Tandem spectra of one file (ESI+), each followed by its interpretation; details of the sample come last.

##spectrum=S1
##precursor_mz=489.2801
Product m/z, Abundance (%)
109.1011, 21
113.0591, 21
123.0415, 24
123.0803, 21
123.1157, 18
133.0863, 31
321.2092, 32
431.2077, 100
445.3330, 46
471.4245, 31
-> By mass alone: 133.0863 C6H13O3+, 123.0803 C8H11O+, 109.1011 C8H13+. Often a marker: 133.0863 (polyethylene glycol unit); isomers are possible. Retention time: 570 s.

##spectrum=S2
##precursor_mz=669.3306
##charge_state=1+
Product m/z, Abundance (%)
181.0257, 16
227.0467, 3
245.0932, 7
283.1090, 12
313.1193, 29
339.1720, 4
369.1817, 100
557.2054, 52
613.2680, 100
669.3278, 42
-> Mass differences fit C4H8 to 613.2680. Formula candidates: C41H46N2NaO5+ (100% of fragment height). Retention time: 504 s.

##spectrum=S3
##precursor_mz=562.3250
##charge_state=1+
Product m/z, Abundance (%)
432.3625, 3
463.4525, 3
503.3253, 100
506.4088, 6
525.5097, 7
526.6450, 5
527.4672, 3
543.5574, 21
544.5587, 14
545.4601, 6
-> A weak lead: LPC 18:0, C26H54NO7P, [M+K]+. This scan alone may not settle the call. Confidence 0.52. Retention time: 556 s.
Assigned peaks: 503.3253 C25H53KO5P+ loss of CHNO2

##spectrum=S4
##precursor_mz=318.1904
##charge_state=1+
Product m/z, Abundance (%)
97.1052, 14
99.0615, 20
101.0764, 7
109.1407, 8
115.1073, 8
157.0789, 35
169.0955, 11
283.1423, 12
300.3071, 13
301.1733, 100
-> Composition C15H28NO6+; not identified further. This scan alone may not settle the call. Much of the strong signal is not assigned to this ion. Retention time: 516 s.

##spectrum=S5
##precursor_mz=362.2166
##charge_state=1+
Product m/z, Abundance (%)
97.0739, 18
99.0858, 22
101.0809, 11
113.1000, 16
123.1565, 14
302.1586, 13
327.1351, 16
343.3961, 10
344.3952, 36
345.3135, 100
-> Composition C17H32NO7+; not identified further. This scan alone may not settle the call. Retention time: 530 s.

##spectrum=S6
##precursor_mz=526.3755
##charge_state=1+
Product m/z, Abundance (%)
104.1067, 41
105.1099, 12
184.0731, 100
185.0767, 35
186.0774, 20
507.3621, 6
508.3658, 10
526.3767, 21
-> Best ion formula, uncertain: C26H55NO7P+. The selected precursor is its M+2 isotope peak. Confidence 0.72. Retention time: 548 s.

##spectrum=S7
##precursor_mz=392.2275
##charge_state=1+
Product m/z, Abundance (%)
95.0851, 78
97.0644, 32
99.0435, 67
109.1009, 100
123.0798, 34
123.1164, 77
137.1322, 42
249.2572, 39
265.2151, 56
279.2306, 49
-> Best ion formula, uncertain: C18H34NO8+. This scan alone may not settle the call. Confidence 0.78. Retention time: 525 s.
Assigned peaks: 265.2151 C17H29O2+; 137.1322 C10H17+; 123.1164 C9H15+; 123.0798 C8H11O+; 109.1009 C8H13+; 99.0435 C5H7O2+; 97.0644 C6H9O+; 95.0851 C7H11+

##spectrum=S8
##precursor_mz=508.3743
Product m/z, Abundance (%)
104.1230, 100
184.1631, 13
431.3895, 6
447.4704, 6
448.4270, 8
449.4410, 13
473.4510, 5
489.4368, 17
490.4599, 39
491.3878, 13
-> Best ion formula, uncertain: C26H55NO6P+. Retention time: 507 s.

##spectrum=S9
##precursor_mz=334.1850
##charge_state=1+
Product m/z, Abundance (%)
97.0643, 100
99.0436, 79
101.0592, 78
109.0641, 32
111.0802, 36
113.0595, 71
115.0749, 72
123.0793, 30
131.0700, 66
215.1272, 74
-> Best ion formula, uncertain: C15H28NO7+. The call may need more than this one scan. Confidence 0.79. Retention time: 530 s.
Assigned peaks: 215.1272 C11H19O4+; 131.0700 C6H11O3+; 123.0793 C8H11O+; 115.0749 C6H11O2+; 113.0595 C6H9O2+; 111.0802 C7H11O+; 109.0641 C7H9O+; 101.0592 C5H9O2+; 99.0436 C5H7O2+; 97.0643 C6H9O+

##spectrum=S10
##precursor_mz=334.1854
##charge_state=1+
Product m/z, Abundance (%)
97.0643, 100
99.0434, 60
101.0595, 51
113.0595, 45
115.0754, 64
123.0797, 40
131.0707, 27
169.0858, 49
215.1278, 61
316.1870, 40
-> Best ion formula, uncertain: C15H28NO7+. The call may need more than this one scan. Confidence 0.79. Retention time: 521 s.
Assigned peaks: 215.1278 C11H19O4+; 169.0858 C9H13O3+; 131.0707 C6H11O3+; 123.0797 C8H11O+; 115.0754 C6H11O2+; 113.0595 C6H9O2+; 101.0595 C5H9O2+; 99.0434 C5H7O2+; 97.0643 C6H9O+

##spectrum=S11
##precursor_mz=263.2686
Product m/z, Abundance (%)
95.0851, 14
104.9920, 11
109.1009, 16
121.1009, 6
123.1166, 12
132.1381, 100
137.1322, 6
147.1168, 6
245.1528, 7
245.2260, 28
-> Best ion formula, uncertain: C14H35N2O2+. Confidence 0.74. Retention time: 508 s.
Assigned peaks: 137.1322 C10H17+; 132.1381 C7H18NO+; 123.1166 C9H15+; 121.1009 C9H13+; 109.1009 C8H13+; 95.0851 C7H11+

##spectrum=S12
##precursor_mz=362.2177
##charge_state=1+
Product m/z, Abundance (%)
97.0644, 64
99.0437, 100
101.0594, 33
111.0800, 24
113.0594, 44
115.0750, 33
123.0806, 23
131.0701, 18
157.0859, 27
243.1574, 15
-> Ion C17H32NO7+, likely [M+NH4]+ of C17H28O7; structure open. Confidence 0.78. Retention time: 571 s.
Assigned peaks: 157.0859 C8H13O3+; 131.0701 C6H11O3+; 123.0806 C8H11O+; 115.0750 C6H11O2+; 113.0594 C6H9O2+; 111.0800 C7H11O+; 101.0594 C5H9O2+; 99.0437 C5H7O2+; 97.0644 C6H9O+

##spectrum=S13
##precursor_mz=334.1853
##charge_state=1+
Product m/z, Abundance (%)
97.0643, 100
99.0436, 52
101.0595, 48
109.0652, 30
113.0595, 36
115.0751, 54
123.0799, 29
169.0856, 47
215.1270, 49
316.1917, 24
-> Best ion formula, uncertain: C15H28NO7+. The call may need more than this one scan. Confidence 0.80. Retention time: 511 s.
Assigned peaks: 215.1270 C11H19O4+; 169.0856 C9H13O3+; 123.0799 C8H11O+; 115.0751 C6H11O2+; 113.0595 C6H9O2+; 109.0652 C7H9O+; 101.0595 C5H9O2+; 99.0436 C5H7O2+; 97.0643 C6H9O+

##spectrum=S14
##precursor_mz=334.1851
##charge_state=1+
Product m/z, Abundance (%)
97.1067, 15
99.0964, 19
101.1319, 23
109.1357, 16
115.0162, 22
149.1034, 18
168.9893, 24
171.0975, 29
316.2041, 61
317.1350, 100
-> By mass alone: 101.1319 C7H17+. Retention time: 539 s.

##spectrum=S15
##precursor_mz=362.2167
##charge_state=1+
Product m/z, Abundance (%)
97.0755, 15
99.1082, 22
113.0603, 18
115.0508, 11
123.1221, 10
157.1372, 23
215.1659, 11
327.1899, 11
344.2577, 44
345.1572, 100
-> Composition C17H32NO7+; not identified further. This scan alone may not settle the call. Retention time: 512 s.

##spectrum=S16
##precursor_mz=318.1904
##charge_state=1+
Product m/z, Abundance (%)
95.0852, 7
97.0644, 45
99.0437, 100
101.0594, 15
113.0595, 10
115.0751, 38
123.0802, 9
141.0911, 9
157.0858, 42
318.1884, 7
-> Ion C15H28NO6+, likely [M+NH4]+ of C15H24O6; structure open. Confidence 0.87. Retention time: 524 s.
Assigned peaks: 318.1884 precursor; 157.0858 C8H13O3+; 141.0911 C8H13O2+; 123.0802 C8H11O+; 115.0751 C6H11O2+; 113.0595 C6H9O2+; 101.0594 C5H9O2+; 99.0437 C5H7O2+; 97.0644 C6H9O+; 95.0852 C7H11+
Ranked candidates for C15H24O6 [M+NH4]+: CC=COC1C(C2COC(C)(C)O2)OC2OC(C)(C)OC21 (0.11); not listed (0.89)

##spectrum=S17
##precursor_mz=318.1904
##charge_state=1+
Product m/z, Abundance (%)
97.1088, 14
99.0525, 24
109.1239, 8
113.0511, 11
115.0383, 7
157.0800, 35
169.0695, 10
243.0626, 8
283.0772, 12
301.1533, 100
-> Composition C15H28NO6+; not identified further. This scan alone may not settle the call. Retention time: 525 s.

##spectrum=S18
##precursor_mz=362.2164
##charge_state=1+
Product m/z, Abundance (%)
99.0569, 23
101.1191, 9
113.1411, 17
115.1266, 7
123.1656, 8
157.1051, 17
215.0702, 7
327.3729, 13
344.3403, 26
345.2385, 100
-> Composition C17H32NO7+; not identified further. This scan alone may not settle the call. Much of the strong signal is not assigned to this ion. Retention time: 521 s.

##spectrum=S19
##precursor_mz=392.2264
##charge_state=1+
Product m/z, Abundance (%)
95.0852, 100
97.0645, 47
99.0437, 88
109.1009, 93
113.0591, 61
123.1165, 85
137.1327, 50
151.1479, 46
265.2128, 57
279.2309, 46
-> Best ion formula, uncertain: C18H34NO8+. This scan alone may not settle the call. Confidence 0.77. Retention time: 544 s.
Assigned peaks: 151.1479 C11H19+; 137.1327 C10H17+; 123.1165 C9H15+; 113.0591 C6H9O2+; 109.1009 C8H13+; 99.0437 C5H7O2+; 97.0645 C6H9O+; 95.0852 C7H11+

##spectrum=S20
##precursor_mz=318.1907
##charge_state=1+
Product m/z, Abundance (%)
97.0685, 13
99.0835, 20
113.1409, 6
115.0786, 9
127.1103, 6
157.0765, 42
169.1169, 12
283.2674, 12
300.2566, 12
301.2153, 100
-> Composition C15H28NO6+; not identified further. This scan alone may not settle the call. Much of the strong signal is not assigned to this ion. Retention time: 506 s.

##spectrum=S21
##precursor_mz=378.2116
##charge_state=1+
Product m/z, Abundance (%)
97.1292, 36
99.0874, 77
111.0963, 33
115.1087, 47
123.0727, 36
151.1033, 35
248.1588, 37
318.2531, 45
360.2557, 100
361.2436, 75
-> Best ion formula, uncertain: C17H32NO8+. This scan alone may not settle the call. Much of the strong signal is not assigned to this ion. Retention time: 511 s.

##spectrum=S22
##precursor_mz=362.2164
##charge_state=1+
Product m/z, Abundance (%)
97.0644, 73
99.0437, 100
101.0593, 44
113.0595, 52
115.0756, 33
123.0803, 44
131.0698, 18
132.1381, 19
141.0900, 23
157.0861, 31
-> Ion C17H32NO7+, likely [M+NH4]+ of C17H28O7; structure open. Confidence 0.78. Retention time: 520 s.
Assigned peaks: 157.0861 C8H13O3+; 141.0900 C8H13O2+; 131.0698 C6H11O3+; 123.0803 C8H11O+; 115.0756 C6H11O2+; 113.0595 C6H9O2+; 101.0593 C5H9O2+; 99.0437 C5H7O2+; 97.0644 C6H9O+

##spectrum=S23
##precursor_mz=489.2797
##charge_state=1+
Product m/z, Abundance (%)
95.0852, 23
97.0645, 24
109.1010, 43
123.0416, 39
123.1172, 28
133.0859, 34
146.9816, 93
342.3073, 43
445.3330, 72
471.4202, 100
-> Best ion formula, uncertain: C26H42NaO7+. This scan alone may not settle the call. Retention time: 533 s.

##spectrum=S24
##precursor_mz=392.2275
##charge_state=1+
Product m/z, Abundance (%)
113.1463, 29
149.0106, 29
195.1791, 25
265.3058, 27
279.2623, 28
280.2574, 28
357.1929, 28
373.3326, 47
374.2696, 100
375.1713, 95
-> Best ion formula, uncertain: C18H34NO8+. This scan alone may not settle the call. Retention time: 526 s.

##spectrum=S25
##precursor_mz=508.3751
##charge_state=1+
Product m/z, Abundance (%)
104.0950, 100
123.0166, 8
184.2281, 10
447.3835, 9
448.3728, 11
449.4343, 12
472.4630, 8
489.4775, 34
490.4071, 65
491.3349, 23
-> Best ion formula, uncertain: C26H55NO6P+. Retention time: 515 s.

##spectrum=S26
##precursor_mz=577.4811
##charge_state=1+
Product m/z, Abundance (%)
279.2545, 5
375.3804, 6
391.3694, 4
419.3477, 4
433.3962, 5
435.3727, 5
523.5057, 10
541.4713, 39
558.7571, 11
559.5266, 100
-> Composition C36H65O5+; not identified further. This scan alone may not settle the call. Much of the strong signal is not assigned to this ion. Retention time: 509 s.

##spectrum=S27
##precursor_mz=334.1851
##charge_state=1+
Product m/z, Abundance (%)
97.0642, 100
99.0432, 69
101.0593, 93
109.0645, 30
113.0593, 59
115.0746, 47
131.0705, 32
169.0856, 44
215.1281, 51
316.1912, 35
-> Best ion formula, uncertain: C15H28NO7+. The call may need more than this one scan. Confidence 0.80. Retention time: 538 s.
Assigned peaks: 215.1281 C11H19O4+; 169.0856 C9H13O3+; 131.0705 C6H11O3+; 115.0746 C6H11O2+; 113.0593 C6H9O2+; 109.0645 C7H9O+; 101.0593 C5H9O2+; 99.0432 C5H7O2+; 97.0642 C6H9O+

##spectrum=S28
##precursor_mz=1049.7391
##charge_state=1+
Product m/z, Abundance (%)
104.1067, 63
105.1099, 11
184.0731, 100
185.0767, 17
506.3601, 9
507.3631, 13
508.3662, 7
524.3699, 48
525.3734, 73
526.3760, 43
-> Best ion formula, uncertain: C52H109N2O14P2+. The selected precursor is its M+2 isotope peak. Retention time: 552 s.

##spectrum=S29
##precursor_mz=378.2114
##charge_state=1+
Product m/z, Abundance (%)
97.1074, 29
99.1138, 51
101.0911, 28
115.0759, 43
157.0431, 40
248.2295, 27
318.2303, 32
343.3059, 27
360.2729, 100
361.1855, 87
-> Best ion formula, uncertain: C17H32NO8+. This scan alone may not settle the call. Retention time: 520 s.

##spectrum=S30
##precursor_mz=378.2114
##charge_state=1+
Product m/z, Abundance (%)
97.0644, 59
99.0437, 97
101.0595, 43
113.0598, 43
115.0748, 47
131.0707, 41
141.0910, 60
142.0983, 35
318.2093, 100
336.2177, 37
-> Ion C17H32NO8+, likely [M+NH4]+ of C17H28O8; structure open. This scan alone may not settle the call. Confidence 0.70. Retention time: 519 s.
Assigned peaks: 141.0910 C8H13O2+; 131.0707 C6H11O3+; 115.0748 C6H11O2+; 113.0598 C6H9O2+; 101.0595 C5H9O2+; 99.0437 C5H7O2+; 97.0644 C6H9O+

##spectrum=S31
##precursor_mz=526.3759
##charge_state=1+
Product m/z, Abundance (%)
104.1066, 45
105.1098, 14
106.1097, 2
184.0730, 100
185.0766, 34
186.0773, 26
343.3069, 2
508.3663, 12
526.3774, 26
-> Composition C26H55NO7P+; not identified further. The selected precursor is its M+2 isotope peak. Confidence 0.97. Retention time: 556 s.

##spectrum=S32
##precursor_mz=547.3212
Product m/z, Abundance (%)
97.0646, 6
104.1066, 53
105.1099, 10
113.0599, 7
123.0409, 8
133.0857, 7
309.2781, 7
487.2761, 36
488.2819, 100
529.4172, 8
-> By mass alone: 133.0857 C6H13O3+, 113.0599 C6H9O2+, 104.1066 C5H14NO+, 97.0646 C6H9O+. Often a marker: 104.1066 (choline); isomers are possible. Retention time: 566 s.

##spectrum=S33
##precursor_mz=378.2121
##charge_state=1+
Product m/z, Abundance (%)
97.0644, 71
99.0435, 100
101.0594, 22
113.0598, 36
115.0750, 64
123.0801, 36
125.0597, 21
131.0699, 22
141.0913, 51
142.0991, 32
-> By mass alone: 141.0913 C8H13O2+, 131.0699 C6H11O3+, 125.0597 C7H9O2+, 123.0801 C8H11O+, 115.0750 C6H11O2+, 113.0598 C6H9O2+, 101.0594 C5H9O2+, 97.0644 C6H9O+. Formula candidates: C17H32NO8+ (80% of fragment height). Retention time: 554 s.

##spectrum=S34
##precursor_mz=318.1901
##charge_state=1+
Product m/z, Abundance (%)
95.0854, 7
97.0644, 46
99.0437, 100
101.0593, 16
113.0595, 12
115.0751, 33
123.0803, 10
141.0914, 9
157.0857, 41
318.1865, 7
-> Ion C15H28NO6+, likely [M+NH4]+ of C15H24O6; structure open. Confidence 0.87. Retention time: 562 s.
Assigned peaks: 157.0857 C8H13O3+; 141.0914 C8H13O2+; 123.0803 C8H11O+; 115.0751 C6H11O2+; 113.0595 C6H9O2+; 101.0593 C5H9O2+; 99.0437 C5H7O2+; 97.0644 C6H9O+; 95.0854 C7H11+
Ranked candidates for C15H24O6 [M+NH4]+: CC=COC1C(C2COC(C)(C)O2)OC2OC(C)(C)OC21 (0.11); not listed (0.89)

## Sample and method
MS platform: LTQ Velos ETD
Method: LC-MS/MS lipidomics positive mode
Run type: pooled QC
Study: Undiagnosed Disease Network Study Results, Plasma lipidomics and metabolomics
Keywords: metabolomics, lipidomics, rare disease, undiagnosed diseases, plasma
